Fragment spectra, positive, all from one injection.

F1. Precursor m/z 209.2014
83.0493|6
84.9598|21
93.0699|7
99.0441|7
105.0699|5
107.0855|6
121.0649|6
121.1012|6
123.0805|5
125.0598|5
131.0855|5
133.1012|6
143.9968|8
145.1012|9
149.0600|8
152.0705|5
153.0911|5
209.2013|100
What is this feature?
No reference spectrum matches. No confident formula. Fragments with one fitting formula: 121.1012 C9H13+, 107.0855 C8H11+, 93.0699 C7H9+. It comes off at 2.8 min.

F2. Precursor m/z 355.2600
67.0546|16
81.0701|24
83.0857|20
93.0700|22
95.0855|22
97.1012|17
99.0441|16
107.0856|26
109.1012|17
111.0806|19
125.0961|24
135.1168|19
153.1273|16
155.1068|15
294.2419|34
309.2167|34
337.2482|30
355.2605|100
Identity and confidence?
Tentative composition C19H35N2O4+. (p = 0.68). It comes off at 2.8 min.
Peaks: m/z 355.2605 precursor; m/z 337.2482 C19H33N2O3+ (loss of H2O); m/z 309.2167 C17H29N2O3+ (loss of C2H6O); m/z 294.2419 C18H32NO2+ (loss of CH3NO2); m/z 155.1068 C9H15O2+; m/z 153.1273 C10H17O+; m/z 135.1168 C10H15+; m/z 125.0961 C8H13O+; m/z 111.0806 C7H11O+; m/z 109.1012 C8H13+; m/z 107.0856 C8H11+; m/z 99.0441 C5H7O2+; m/z 97.1012 C7H13+; m/z 95.0855 C7H11+; m/z 93.0700 C7H9+; m/z 83.0857 C6H11+; m/z 81.0701 C6H9+; m/z 67.0546 C5H7+

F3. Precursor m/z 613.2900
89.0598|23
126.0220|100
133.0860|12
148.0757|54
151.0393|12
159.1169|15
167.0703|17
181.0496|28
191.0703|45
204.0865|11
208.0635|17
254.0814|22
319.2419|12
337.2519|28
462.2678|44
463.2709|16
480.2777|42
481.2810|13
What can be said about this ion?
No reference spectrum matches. No confident formula. Fragments with one fitting formula: 159.1169 C12H15+, 89.0598 C4H9O2+. It comes off at 2.9 min.

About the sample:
Organism: Homo sapiens
Instrument: Q Exactive
Study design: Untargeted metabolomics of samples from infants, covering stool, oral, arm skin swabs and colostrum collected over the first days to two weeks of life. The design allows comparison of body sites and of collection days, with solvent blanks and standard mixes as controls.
Time: day 5
Method: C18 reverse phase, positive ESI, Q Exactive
Material: feces
Extract: ethanol-water (9:1)
Keywords: SEED, untargeted metabolomics, fecal
